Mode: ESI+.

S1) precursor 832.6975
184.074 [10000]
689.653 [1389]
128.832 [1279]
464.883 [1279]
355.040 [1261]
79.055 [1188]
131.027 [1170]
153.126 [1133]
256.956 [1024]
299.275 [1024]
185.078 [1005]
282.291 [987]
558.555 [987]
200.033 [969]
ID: Fragments with one fitting formula: 79.055 C6H7+. Observed at 7.6 min.

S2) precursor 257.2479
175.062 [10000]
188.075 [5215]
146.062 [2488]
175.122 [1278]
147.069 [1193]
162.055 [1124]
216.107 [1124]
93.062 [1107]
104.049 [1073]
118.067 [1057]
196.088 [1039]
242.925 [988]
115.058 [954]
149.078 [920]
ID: Best ion formula, uncertain: C16H33O2+. A better scan would help confirm this. Much of the strong signal is not assigned to this ion. Observed at 8.9 min.

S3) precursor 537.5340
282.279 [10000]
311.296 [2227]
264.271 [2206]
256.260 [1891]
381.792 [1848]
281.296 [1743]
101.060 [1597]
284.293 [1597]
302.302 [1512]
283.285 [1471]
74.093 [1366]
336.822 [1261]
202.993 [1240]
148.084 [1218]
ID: Best ion formula, uncertain: C34H69N2O2+. A better scan would help confirm this. Observed at 9.9 min.

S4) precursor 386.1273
229.108 [10000] = C12H13N4O+ (loss of C6H7NO2S)
230.116 [3096]
386.129 [2573] = C18H20N5O3S+ (precursor)
231.127 [1125]
156.013 [1116]
215.096 [1035] = C8H15N4OS+ (loss of C10H5NO2)
202.101 [810]
232.124 [747]
80.954 [612]
153.035 [612]
106.069 [594] = C4H12NS+
108.049 [567] = C3H10NOS+
190.092 [567]
293.068 [567]
ID: Ion C18H20N5O3S+, likely [M+H]+ of C18H19N5O3S; structure open. (p = 0.84). Observed at 5.8 min.

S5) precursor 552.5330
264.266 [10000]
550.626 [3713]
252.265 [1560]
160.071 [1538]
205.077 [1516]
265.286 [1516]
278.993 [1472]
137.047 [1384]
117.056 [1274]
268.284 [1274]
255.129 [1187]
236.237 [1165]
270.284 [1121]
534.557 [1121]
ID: Best ion formula, uncertain: C35H70NO3+. Observed at 9.4 min.

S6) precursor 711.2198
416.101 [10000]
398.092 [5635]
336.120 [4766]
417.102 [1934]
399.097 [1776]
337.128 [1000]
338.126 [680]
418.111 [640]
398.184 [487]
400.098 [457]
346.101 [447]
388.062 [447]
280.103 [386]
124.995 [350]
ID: Formula candidates: C26H39N4O19+ (97% of fragment height). Observed at 6.0 min.

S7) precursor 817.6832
184.075 [10000]
104.108 [2275] = C5H14NO+
817.677 [1295] = C46H94N2O7P+ (precursor)
444.999 [1163]
185.074 [1130]
696.992 [1013]
409.398 [997]
258.849 [947]
608.859 [897]
86.100 [847]
671.416 [831]
388.985 [814]
147.135 [797]
673.597 [781]
ID: A weak lead: PC O-38:2, C46H90NO7P, [M+NH4]+. (p = 0.57). Observed at 7.6 min.

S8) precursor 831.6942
184.075 [10000]
601.549 [1298]
439.240 [1279]
753.387 [1188]
155.120 [1152]
262.994 [1097]
439.323 [1060]
263.236 [1005] = C18H31O+
601.505 [1005]
86.096 [969] = C5H12N+
203.183 [969]
302.139 [933]
273.141 [914]
689.638 [914]
ID: Best ion formula, uncertain: C47H96N2O7P+. Observed at 7.4 min.

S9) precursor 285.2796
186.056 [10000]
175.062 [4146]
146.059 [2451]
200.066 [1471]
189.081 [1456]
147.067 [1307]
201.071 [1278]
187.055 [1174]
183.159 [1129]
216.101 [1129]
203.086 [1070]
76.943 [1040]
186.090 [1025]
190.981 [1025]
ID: Unknown. Observed at 9.7 min.

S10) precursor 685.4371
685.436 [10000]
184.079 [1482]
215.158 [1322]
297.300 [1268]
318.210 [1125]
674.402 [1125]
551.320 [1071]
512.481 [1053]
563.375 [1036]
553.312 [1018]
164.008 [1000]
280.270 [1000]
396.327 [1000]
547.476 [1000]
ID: Best ion formula, uncertain: C42H63NaO4P+. This ion alone may not settle the call. Observed at 9.2 min.

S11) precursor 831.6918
184.075 [10000]
185.078 [1517]
186.075 [797] = C8H12NO4+
689.649 [753]
215.159 [742]
86.100 [721]
266.039 [699]
311.309 [688]
618.615 [688]
415.012 [677]
157.117 [622]
531.519 [622]
146.983 [611] = C4H4O4P+
339.289 [601] = C21H39O3+
ID: Best ion formula, uncertain: C47H96N2O7P+. Observed at 7.9 min.

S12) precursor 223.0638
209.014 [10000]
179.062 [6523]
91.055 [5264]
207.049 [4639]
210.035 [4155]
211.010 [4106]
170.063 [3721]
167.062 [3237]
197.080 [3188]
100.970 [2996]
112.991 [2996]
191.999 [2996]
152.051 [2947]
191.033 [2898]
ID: Fragments with one fitting formula: 91.055 C7H7+. Commonly read as 91.055 (benzyl or tropylium), though other structures fit. Observed at 5.3 min.

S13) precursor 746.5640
184.074 [10000] = C5H15NO4P+
603.534 [7798] = C39H71O4+ (loss of C2H10NO4P)
604.539 [5850] = C35H75NO4P+ (loss of C6H6O4)
605.549 [3035] = C39H73O4+ (loss of C2H8NO4P)
606.557 [2186] = C35H77NO4P+ (loss of C6H4O4)
308.295 [1984] = C20H38NO+
109.101 [1678] = C8H13+
227.129 [1678] = C12H19O4+
263.242 [1492]
339.286 [1406]
577.519 [1406] = C37H69O4+ (loss of C4H12NO4P)
250.263 [1322]
185.075 [1204]
161.132 [1152] = C12H17+
ID: Best ion formula, uncertain: C41H81NO8P+. Likely class: Glycerophospholipids. (p = 0.74). Observed at 9.4 min.

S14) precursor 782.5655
184.075 [10000]
599.501 [1925] = C39H67O4+ (loss of C5H14NO4P)
117.090 [1677] = C6H13O2+
185.076 [1592]
782.567 [1135] = C44H81NO8P+ (precursor)
146.982 [972]
601.519 [944] = C39H69O4+ (loss of C5H12NO4P)
661.476 [782] = C36H70O8P+ (loss of C8H11N)
467.247 [696]
342.805 [687]
687.629 [677]
185.123 [667]
106.897 [629]
176.139 [629]
ID: Ion C44H81NO8P+, likely [M+H]+ of C44H80NO8P; structure open. Likely class: Glycerophospholipids. (p = 0.79). Observed at 9.8 min.

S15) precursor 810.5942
184.075 [10000]
185.074 [1234]
105.118 [1030]
450.328 [781]
626.591 [759]
808.589 [748]
86.099 [736]
616.654 [714]
239.237 [646] = C16H31O+
341.306 [646] = C21H41O3+
695.514 [646] = C44H72O4P+ (loss of C2H13NO4)
711.619 [646]
751.522 [634] = C43H76O8P+ (loss of C3H9N)
432.476 [623]
ID: A weak lead: PC 38:4, C46H84NO8P, [M+H]+. A better scan would help confirm this. (p = 0.61). Observed at 8.7 min.

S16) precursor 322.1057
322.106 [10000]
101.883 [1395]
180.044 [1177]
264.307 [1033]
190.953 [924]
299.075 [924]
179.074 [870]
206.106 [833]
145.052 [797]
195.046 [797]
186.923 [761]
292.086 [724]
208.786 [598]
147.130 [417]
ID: Best ion formula, uncertain: C17H17NNaO4+. This ion alone may not settle the call. Observed at 5.5 min.

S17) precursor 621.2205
322.106 [10000]
323.108 [986]
300.945 [818]
540.008 [807]
247.019 [718]
476.050 [706]
484.992 [650]
506.791 [650]
528.764 [628]
537.015 [594]
587.927 [583]
440.278 [572]
564.268 [572]
150.018 [549] = C7H4NO3+
ID: Best ion formula, uncertain: C34H34N2NaO8+. A better scan would help confirm this. (p = 0.80). Observed at 5.5 min.

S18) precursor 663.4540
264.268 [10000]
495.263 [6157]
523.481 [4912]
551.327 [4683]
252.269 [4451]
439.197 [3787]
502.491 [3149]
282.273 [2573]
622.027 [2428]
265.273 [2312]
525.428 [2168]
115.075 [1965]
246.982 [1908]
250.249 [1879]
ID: The ion is C42H64O4P+. A better scan would help confirm this. Much of the strong signal is not assigned to this ion. Observed at 9.5 min.

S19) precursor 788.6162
184.073 [10000] = C5H15NO4P+
605.565 [1216]
606.554 [1099] = C35H77NO4P+ (loss of C9H10O4)
111.116 [912] = C8H15+
195.001 [842]
217.096 [772]
786.602 [725]
125.133 [702] = C9H17+
185.080 [690] = C9H13O4+
261.263 [690]
687.057 [690]
689.633 [678]
168.146 [643]
605.715 [632]
ID: Likely the lipid PC 36:1 (C44H86NO8P, [M+H]+). (p = 0.74). Observed at 8.1 min.

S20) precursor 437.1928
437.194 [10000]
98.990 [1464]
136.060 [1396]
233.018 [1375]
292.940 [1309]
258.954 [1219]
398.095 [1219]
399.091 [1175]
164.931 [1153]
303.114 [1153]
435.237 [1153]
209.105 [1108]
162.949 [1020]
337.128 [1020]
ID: Best ion formula, uncertain: C24H30NaO6+. A better scan would help confirm this. Much of the strong signal is not assigned to this ion. Observed at 6.1 min.

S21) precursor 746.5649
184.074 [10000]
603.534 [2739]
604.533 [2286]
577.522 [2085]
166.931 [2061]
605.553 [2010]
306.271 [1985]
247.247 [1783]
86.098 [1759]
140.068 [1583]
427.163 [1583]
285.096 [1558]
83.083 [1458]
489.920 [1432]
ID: Best ion formula, uncertain: C41H81NO8P+. Observed at 8.0 min.

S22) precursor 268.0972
184.114 [10000] = C13H14N+ (loss of C3O3)
268.097 [6465] = C16H14NO3+ (precursor)
212.106 [3892] = C14H14NO+ (loss of C2O2)
156.079 [2700]
185.116 [1831]
180.083 [988]
154.066 [826] = C11H8N+ (loss of C5H6O3)
168.078 [784]
194.094 [784]
180.035 [741]
182.094 [741]
147.099 [673]
167.074 [665]
150.016 [622]
ID: Best ion formula, uncertain: C16H14NO3+. (p = 0.85). Observed at 5.9 min.
Chance of each structure for C16H15NO4 [M+H-H2O]+: Coumarin 343, O=C(O)c1cc2cc3c4c(c2oc1=O)CCCN4CCC3 0.30 | something else 0.70

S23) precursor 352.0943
268.097 [10000] = C16H14NO3+ from *C(=O)c1cc2cc3c4c(c2oc1=O)CCCN4CCC3
334.096 [2576]
316.086 [1973]
269.100 [1925]
276.090 [1814]
212.108 [1495] = C14H14NO+ (loss of C4H5KO3)
184.110 [1383]
298.075 [1301]
294.101 [1210]
240.067 [1192] = C14H10NO3+ (loss of C4H9KO)
258.079 [1142]
286.106 [969] = C16H16NO4+ from *OC(=O)c1cc2cc3c4c(c2oc1=O)CCCN4CCC3
280.068 [780]
314.086 [759]
ID: [M+K]+ of C18H19NO4, probably Coumarin 314, CCOC(=O)c1cc2cc3c4c(c2oc1=O)CCCN4CCC3. Likely class: Coumarins and derivatives. (p = 0.82). Observed at 6.0 min.
Chance of each structure for C18H19NO4 [M+K]+: Coumarin 314, CCOC(=O)c1cc2cc3c4c(c2oc1=O)CCCN4CCC3 0.82 | something else 0.18

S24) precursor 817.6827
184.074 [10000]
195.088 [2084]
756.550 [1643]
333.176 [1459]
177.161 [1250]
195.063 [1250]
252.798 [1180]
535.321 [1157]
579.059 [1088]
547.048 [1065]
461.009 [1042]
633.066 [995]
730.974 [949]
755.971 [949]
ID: A weak lead: PC O-38:2, C46H90NO7P, [M+NH4]+. Observed at 6.9 min.

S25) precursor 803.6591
184.074 [10000] = C5H15NO4P+
185.077 [1714]
661.613 [1489]
186.081 [1194]
603.520 [1138]
131.893 [1039]
748.643 [927]
685.505 [885]
261.134 [857]
800.496 [829]
584.188 [801]
319.268 [787]
200.120 [773]
95.086 [759] = C7H11+
ID: A weak lead: SM 40:1;O3, C45H91N2O7P, [M+H]+. A better scan would help confirm this. (p = 0.69). Observed at 9.6 min.

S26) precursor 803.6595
184.074 [10000]
185.073 [2213]
125.001 [1278] = C2H6O4P+
661.605 [1221]
252.271 [1183] = C17H34N+
741.470 [1164]
686.416 [1107]
256.978 [1088]
747.474 [992]
769.459 [974]
135.123 [954]
186.076 [954]
603.545 [935] = C36H76O4P+
659.613 [935]
ID: Best ion formula, uncertain: C45H92N2O7P+. A better scan would help confirm this. (p = 0.81). Observed at 8.2 min.

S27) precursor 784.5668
184.075 [10000] = C12H10NO+
782.571 [3684]
215.145 [2316] = C15H19O+
117.094 [2263]
186.126 [1921] = C13H16N+
233.179 [1526]
723.493 [1500]
244.169 [1382] = C16H22NO+
175.133 [1329] = C9H19O3+
784.567 [1171] = C44H83NO6PS+ (precursor)
206.129 [1053]
125.073 [987]
243.148 [961]
87.044 [947] = C4H7O2+
ID: [M]+ of C44H83NO6PS; probably arachidonoyl monothiophosphatidylcholine, CCCCCC=CCC=CCC=CCC=CCCCC(=O)SC(COCCCCCCCCCCCCCCCC)COP(=O)(O)OCC[N+](C)(C)C or a near isomer. A better scan would help confirm this. (p = 0.76). Observed at 9.9 min.
Chance of each structure for C44H83NO6PS [M]+: arachidonoyl monothiophosphatidylcholine, CCCCCC=CCC=CCC=CCC=CCCCC(=O)SC(COCCCCCCCCCCCCCCCC)COP(=O)(O)OCC[N+](C)(C)C 0.76 | something else 0.24

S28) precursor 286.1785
186.056 [10000] = C11H8NO2+ (loss of C7H16)
175.063 [4692]
188.070 [3218] = C11H10NO2+ (loss of C7H14)
146.060 [2377] = C9H8NO+ (loss of C9H16O)
286.176 [1782]
124.086 [1537]
244.069 [1250]
175.090 [1229]
176.062 [1229]
212.876 [1209]
238.877 [1209]
170.066 [1168]
104.049 [1127] = C7H6N+ (loss of C11H18O2)
187.059 [1045]
ID: Ion C18H24NO2+, likely [M+H]+ of C18H23NO2; structure open. A better scan would help confirm this. (p = 0.86). Observed at 9.3 min.
Chance of each structure for C18H23NO2 [M+H]+: 1-hydroxy-2-(non-1-en-1-yl)quinolin-4-one, CCCCCCCC=Cc1cc(=O)c2ccccc2n1O 0.24 | something else 0.76

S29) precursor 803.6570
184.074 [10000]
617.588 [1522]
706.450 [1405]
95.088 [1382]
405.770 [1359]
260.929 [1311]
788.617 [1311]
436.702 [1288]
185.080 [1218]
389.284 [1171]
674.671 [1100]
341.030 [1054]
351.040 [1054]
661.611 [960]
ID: Best ion formula, uncertain: C45H92N2O7P+. A better scan would help confirm this. (p = 0.85). Observed at 7.5 min.

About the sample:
MS platform: maXis
Study design: Cystic fibrosis bacterial and fungal isolates were grown in artificial sputum medium in plate format and profiled by LC-MS/MS. The design is a collection of isolates with blanks and mixed-culture controls, not a designed comparison.
Preparation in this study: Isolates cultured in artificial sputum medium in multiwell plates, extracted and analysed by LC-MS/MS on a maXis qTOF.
Run type: pooled QC
Dataset: CF Strains ASM Media
Keywords: Cystic Fibrosis, isolates, pathogen
